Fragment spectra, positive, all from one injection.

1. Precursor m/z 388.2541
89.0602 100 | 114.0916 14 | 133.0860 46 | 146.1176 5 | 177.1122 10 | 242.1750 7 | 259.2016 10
[M+NH4]+ of C16H34O9, probably Octaethylene glycol, OCCOCCOCCOCCOCCOCCOCCOCCO. Class: Organooxygen compounds. Elutes at 168 s.
Peaks: m/z 89.0602 C4H9O2+ from *CCOCCO | m/z 133.0860 C6H13O3+ from *CCOCCOCCO | m/z 177.1122 C8H17O4+ from *CCOCCOCCOCCO | m/z 242.1750 C13H24NO3+
Ranked candidates for C16H34O9 [M+NH4]+: 0.89 Octaethylene glycol, OCCOCCOCCOCCOCCOCCOCCOCCO | 0.11 none of these

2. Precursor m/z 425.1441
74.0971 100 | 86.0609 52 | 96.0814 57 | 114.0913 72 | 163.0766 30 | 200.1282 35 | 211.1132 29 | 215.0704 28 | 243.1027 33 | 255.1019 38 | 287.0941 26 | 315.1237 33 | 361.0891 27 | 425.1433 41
Composition C20H25O10+; not identified further. This ion alone may not settle the call. Elutes at 170 s.
Peaks: m/z 163.0766 C10H11O2+ | m/z 211.1132 C15H15O+ | m/z 215.0704 C13H11O3+ | m/z 243.1027 C15H15O3+ | m/z 255.1019 C16H15O3+ | m/z 315.1237 C18H19O5+ | m/z 425.1433 C20H25O10+ (precursor)

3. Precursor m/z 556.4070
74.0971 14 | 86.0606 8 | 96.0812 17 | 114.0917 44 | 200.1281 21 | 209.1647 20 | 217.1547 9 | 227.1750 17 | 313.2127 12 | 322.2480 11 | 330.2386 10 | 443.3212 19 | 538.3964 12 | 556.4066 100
Fragments with one fitting formula: 114.0917 C6H12NO+, 96.0812 C6H10N+, 86.0606 C4H8NO+. Elutes at 171 s.

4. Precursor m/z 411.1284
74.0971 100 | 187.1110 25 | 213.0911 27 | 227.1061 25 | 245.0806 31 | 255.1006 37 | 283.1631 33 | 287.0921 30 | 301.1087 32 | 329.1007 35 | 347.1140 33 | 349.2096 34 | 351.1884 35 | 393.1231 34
Tentative composition C19H23O10+. Elutes at 171 s.
Peaks: m/z 213.0911 C14H13O2+ | m/z 245.0806 C14H13O4+ | m/z 287.0921 C16H15O5+ | m/z 301.1087 C17H17O5+ | m/z 347.1140 C18H19O7+ (CH2O2 + H2O lost)

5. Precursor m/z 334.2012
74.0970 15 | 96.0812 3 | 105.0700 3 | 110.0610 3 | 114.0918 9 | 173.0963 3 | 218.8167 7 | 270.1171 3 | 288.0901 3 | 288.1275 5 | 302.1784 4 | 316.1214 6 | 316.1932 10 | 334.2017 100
Composition C19H28NO4+; not identified further. Elutes at 172 s.

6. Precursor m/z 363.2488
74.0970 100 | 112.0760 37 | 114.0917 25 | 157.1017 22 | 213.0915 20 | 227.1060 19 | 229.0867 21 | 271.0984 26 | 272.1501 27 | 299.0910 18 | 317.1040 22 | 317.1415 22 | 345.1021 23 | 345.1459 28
Fragments with one fitting formula: 157.1017 C12H13+, 114.0917 C6H12NO+, 112.0760 C6H10NO+, 74.0970 C4H12N+. Ranked ion formulas (unconfirmed): C17H35N2O6+ 0.10. Elutes at 173 s.

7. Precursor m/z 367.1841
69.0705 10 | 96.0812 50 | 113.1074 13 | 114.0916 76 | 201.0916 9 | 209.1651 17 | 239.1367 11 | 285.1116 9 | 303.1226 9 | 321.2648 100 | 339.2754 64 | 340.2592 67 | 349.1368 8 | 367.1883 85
Fragments with one fitting formula: 114.0916 C6H12NO+, 113.1074 C6H13N2+, 96.0812 C6H10N+, 69.0705 C5H9+. Elutes at 174 s.

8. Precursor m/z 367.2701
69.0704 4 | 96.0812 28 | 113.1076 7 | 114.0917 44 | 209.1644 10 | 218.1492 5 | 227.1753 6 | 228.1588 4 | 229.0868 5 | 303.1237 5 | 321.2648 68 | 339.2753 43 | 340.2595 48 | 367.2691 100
Tentative composition C19H35N4O3+. Elutes at 174 s.
Peaks: m/z 69.0704 C5H9+ | m/z 96.0812 C6H10N+ | m/z 113.1076 C6H13N2+ | m/z 114.0917 C6H12NO+ | m/z 209.1644 C12H21N2O+ | m/z 227.1753 C12H23N2O2+ | m/z 321.2648 C18H33N4O+ (CH2O2 lost) | m/z 339.2753 C18H35N4O2+ (CO lost) | m/z 340.2595 C18H34N3O3+ (HCN lost) | m/z 367.2691 C19H35N4O3+ (precursor)

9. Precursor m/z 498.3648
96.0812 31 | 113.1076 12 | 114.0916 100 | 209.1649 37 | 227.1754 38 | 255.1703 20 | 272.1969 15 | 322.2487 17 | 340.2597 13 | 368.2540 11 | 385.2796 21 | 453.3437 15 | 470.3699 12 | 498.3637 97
Tentative composition C25H48N5O5+. Elutes at 175 s.
Peaks: m/z 96.0812 C6H10N+ | m/z 113.1076 C6H13N2+ | m/z 114.0916 C6H12NO+ | m/z 209.1649 C12H21N2O+ | m/z 227.1754 C12H23N2O2+ | m/z 255.1703 C13H23N2O3+ | m/z 272.1969 C13H26N3O3+ | m/z 340.2597 C18H34N3O3+ | m/z 453.3437 C24H45N4O4+ (CH3NO lost) | m/z 470.3699 C24H48N5O4+ (CO lost) | m/z 498.3637 C25H48N5O5+ (precursor)

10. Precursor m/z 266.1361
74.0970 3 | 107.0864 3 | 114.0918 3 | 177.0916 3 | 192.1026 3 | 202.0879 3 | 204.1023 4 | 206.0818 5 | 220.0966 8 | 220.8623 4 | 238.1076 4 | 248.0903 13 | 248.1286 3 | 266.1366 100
Tentative composition C12H21NNaO4+. This ion alone may not settle the call. Elutes at 178 s.

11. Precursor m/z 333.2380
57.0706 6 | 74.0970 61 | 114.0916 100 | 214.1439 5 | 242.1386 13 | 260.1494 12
Likely formula C16H29NO5 ([M+NH4]+, ion C16H33N2O5+). Class: Fatty Acyls. Elutes at 180 s.
Peaks: m/z 57.0706 C4H9+ | m/z 74.0970 C4H12N+ | m/z 114.0916 C6H12NO+ | m/z 214.1439 C11H20NO3+ | m/z 260.1494 C12H22NO5+ (C4H11N lost)

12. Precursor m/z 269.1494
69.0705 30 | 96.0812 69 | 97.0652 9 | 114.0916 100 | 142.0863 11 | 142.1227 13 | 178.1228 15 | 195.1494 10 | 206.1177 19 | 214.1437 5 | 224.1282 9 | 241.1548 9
Tentative composition C13H21N2O4+. Elutes at 182 s.
Peaks: m/z 69.0705 C5H9+ | m/z 96.0812 C6H10N+ | m/z 97.0652 C6H9O+ | m/z 114.0916 C6H12NO+ | m/z 142.0863 C7H12NO2+ | m/z 142.1227 C8H16NO+ | m/z 178.1228 C11H16NO+ (C2H5NO3 lost) | m/z 195.1494 C11H19N2O+ (C2H2O3 lost) | m/z 206.1177 C12H16NO2+ (CH5NO2 lost) | m/z 214.1437 C11H20NO3+ (C2HNO lost) | m/z 224.1282 C12H18NO3+ (CH3NO lost) | m/z 241.1548 C12H21N2O3+ (CO lost)

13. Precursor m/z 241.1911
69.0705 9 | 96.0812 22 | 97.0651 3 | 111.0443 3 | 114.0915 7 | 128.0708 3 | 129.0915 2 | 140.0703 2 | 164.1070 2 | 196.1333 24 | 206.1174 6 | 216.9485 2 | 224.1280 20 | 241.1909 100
Tentative composition C13H25N2O2+. Elutes at 184 s.
Peaks: m/z 69.0705 C5H9+ | m/z 96.0812 C6H10N+ | m/z 97.0651 C6H9O+ | m/z 111.0443 C6H7O2+ | m/z 114.0915 C6H12NO+ | m/z 128.0708 C6H10NO2+ | m/z 129.0915 C7H13O2+ | m/z 140.0703 C7H10NO2+ | m/z 164.1070 C10H14NO+ (C3H11NO lost) | m/z 196.1333 C11H18NO2+ (C2H7N lost) | m/z 241.1909 C13H25N2O2+ (precursor)

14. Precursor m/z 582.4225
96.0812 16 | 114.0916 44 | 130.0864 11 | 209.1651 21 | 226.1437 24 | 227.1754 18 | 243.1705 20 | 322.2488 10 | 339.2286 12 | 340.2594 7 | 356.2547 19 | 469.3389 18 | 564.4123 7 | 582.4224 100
Tentative composition C30H56N5O6+. Elutes at 184 s.
Peaks: m/z 96.0812 C6H10N+ | m/z 114.0916 C6H12NO+ | m/z 130.0864 C6H12NO2+ | m/z 209.1651 C12H21N2O+ | m/z 226.1437 C12H20NO3+ | m/z 227.1754 C12H23N2O2+ | m/z 243.1705 C12H23N2O3+ | m/z 322.2488 C18H32N3O2+ | m/z 339.2286 C18H31N2O4+ | m/z 340.2594 C18H34N3O3+ | m/z 356.2547 C18H34N3O4+ | m/z 469.3389 C24H45N4O5+ | m/z 564.4123 C30H54N5O5+ (H2O lost) | m/z 582.4224 C30H56N5O6+ (precursor)

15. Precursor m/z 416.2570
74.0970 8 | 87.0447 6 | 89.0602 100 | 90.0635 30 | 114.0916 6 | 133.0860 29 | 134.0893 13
[M+H]+ of C18H38O10; best candidate, uncertain: Nonaethylene glycol, OCCOCCOCCOCCOCCOCCOCCOCCOCCO. What was isolated is the M+1 isotope of that ion. Elutes at 186 s.

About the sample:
Source given for the study: environmental samples
Acquired on: Q Exactive HF
Preparation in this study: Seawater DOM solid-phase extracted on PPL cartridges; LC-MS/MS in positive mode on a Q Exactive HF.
This injection: method: LC-MS/MS positive mode, Q Exactive HF; setting: incubation experiment E1; material: seawater dissolved organic matter; extract: PPL solid-phase extraction
Project: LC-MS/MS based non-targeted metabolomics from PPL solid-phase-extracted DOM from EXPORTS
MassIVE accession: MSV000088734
